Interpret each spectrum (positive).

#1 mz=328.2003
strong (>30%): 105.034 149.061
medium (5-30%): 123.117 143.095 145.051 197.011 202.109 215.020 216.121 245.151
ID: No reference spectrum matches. Candidate ion formulas, none certain: C19H26N3O2+, score 0.14. Observed at 3.3 min.

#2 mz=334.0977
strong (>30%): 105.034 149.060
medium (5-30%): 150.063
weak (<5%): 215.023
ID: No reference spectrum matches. Formula: undetermined. Observed at 4.2 min.

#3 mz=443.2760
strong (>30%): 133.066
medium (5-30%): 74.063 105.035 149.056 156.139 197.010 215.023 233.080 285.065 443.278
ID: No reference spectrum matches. Candidate ion formulas, none certain: C22H39N2O7+, score 0.17. Observed at 5.1 min.

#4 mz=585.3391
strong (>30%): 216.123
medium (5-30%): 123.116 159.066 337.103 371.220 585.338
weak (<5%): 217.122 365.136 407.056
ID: Best ion formula, uncertain: C29H49N2O10+. (p = 0.58). Observed at 5.3 min.
Peak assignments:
  123.116 C9H15+
  159.066 C7H11O4+
  216.123 C10H18NO4+
  217.122 C14H17O2+
  371.220 C18H31N2O6+
  585.338 C29H49N2O10+ precursor

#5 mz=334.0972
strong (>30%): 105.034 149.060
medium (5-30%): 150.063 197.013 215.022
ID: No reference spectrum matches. Formula: undetermined. Observed at 5.3 min.

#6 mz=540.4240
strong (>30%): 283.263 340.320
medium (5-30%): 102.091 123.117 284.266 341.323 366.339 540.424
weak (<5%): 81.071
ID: Ion C31H58NO6+, likely [M+H]+ of C31H57NO6; structure open. (p = 0.81). Observed at 7.8 min.
Chance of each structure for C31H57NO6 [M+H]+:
  CCCCCCCCCCCCCCCC(=O)OCCN1C(C)(C)CC(OC(=O)CCC(=O)O)CC1(C)C (in silico): 23%
  none of these: 77%
Peak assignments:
  81.071 C6H9+
  102.091 C5H12NO+
  123.117 C9H15+
  283.263 C18H35O2+
  340.320 C21H42NO2+
  366.339 C23H44NO2+
  540.424 C31H58NO6+ precursor

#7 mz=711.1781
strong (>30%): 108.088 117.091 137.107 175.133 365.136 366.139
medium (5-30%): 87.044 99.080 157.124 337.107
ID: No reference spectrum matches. Formula: undetermined. Low-mass fragments fit 87.044 C4H7O2+. Observed at 10.0 min.

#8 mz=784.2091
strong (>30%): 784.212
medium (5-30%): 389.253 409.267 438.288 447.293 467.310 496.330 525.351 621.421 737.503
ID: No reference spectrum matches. Formula: undetermined. Observed at 11.6 min.

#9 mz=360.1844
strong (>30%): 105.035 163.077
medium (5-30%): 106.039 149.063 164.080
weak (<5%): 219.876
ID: [M+NH4]+ of C20H22O5; best candidate, uncertain: Di(propylene glycol) dibenzoate, CC(COCC(C)OC(=O)c1ccccc1)OC(=O)c1ccccc1. (p = 0.63). Observed at 12.5 min.
Chance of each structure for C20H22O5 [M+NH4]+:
  Di(propylene glycol) dibenzoate, CC(COCC(C)OC(=O)c1ccccc1)OC(=O)c1ccccc1: 63%
  2-(2-benzoyloxypropoxy)propyl benzoate, CC(COC(=O)c1ccccc1)OCC(C)OC(=O)c1ccccc1: 14%
  2-(1-benzoyloxypropan-2-yloxy)propyl benzoate, CC(COC(=O)c1ccccc1)OC(C)COC(=O)c1ccccc1: 6%
  3-(3-benzoyloxypropoxy)propyl benzoate, O=C(OCCCOCCCOC(=O)c1ccccc1)c1ccccc1: 4%
  none of these: 13%
Peak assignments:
  105.035 C7H5O+
  163.077 C10H11O2+

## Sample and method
Acquired on: maXis
Study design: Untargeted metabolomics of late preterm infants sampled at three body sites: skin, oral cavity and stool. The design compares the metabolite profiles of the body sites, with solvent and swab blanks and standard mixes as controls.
Run type: blank
Method: C18 RP-UPLC maXis Impact positive mode
Accession: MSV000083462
